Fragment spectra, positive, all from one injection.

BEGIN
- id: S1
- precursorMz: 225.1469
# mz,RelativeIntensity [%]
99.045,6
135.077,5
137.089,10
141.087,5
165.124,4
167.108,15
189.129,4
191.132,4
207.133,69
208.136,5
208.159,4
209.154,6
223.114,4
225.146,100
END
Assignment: The ion is C13H21O3+. This scan alone may not settle the call. RT = 3.1 min

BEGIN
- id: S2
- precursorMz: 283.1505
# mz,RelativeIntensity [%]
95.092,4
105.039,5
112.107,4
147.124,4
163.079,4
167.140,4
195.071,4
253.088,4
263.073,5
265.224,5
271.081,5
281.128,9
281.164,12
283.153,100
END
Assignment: Ion formula probably C13H24NaO5+. The call may need more than this one scan. RT = 3.2 min

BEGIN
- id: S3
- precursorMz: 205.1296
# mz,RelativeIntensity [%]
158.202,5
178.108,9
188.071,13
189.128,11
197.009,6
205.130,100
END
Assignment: Ion formula probably C10H18N2NaO+. This scan alone may not settle the call. RT = 3.2 min

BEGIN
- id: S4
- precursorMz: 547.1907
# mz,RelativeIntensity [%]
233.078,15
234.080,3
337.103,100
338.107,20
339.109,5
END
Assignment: Formula candidates: C26H31N2O11+ 0.11. RT = 3.2 min

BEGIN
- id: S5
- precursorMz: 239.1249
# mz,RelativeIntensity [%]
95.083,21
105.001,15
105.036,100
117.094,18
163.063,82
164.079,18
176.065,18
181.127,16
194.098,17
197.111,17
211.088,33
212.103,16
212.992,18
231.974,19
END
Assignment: Ion formula probably C13H19O4+. This scan alone may not settle the call. Some main peaks are unassigned, so the spectrum may be mixed. RT = 3.2 min

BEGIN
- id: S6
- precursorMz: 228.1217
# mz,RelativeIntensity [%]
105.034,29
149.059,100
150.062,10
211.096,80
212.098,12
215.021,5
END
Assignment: Likely 2-(2-Hydroxyethoxy)ethyl benzoate, O=C(OCCOCCO)c1ccccc1 (C11H14O4, [M+NH4]+). Class: Benzene and substituted derivatives. RT = 3.3 min.
Structure candidates for C11H14O4 [M+NH4]+, most likely first: 2-(2-Hydroxyethoxy)ethyl benzoate, O=C(OCCOCCO)c1ccccc1 (0.79); other (0.21)
Peak formulas, by exact mass: m/z 211.096 C11H15O4+ loss of NH3; m/z 149.059 C9H9O2+ loss of C2H9NO2; m/z 105.034 C7H5O+ benzoyl

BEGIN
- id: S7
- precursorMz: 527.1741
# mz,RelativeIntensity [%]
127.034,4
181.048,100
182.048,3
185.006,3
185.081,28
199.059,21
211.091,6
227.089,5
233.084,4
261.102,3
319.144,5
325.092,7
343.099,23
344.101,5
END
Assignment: C24H31O13+; most likely C24H30O13 as [M+H]+. No structure assigned. RT = 3.3 min.
Structure candidates for C24H30O13 [M+H]+, most likely first: COc1cc(C(=O)OCC2OC(Oc3cc(OC)c(OC)c(OC)c3)C(O)C(O)C2O)cc(OC)c1O (0.20); other (0.80)
Peak formulas, by exact mass: m/z 343.099 C15H19O9+ loss of C9H12O4; m/z 325.092 C15H17O8+; m/z 227.089 C11H15O5+; m/z 199.059 C9H11O5+; m/z 185.081 C9H13O4+; m/z 181.048 C9H9O4+

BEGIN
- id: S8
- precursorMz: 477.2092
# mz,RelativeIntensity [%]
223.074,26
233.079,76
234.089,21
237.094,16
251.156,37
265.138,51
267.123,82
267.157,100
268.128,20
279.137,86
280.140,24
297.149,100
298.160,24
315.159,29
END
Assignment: Ion formula probably C25H33O9+. RT = 3.3 min.
Peak formulas, by exact mass: m/z 315.159 C19H23O4+ loss of C6H10O5; m/z 297.149 C19H21O3+ loss of C6H12O6; m/z 279.137 C19H19O2+ loss of C6H14O7; m/z 267.157 C15H23O4+; m/z 267.123 C14H19O5+; m/z 237.094 C9H17O7+; m/z 233.079 C13H13O4+; m/z 223.074 C15H11O2+

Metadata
Source given for the study: environmental samples
MS platform: maXis
Study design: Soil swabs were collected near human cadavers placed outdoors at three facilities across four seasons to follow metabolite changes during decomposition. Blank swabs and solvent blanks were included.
Setting: temperate forest facility
Method: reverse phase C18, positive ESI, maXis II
Material: soil swab near human cadaver
Treatment: cadaver decomposition
Project: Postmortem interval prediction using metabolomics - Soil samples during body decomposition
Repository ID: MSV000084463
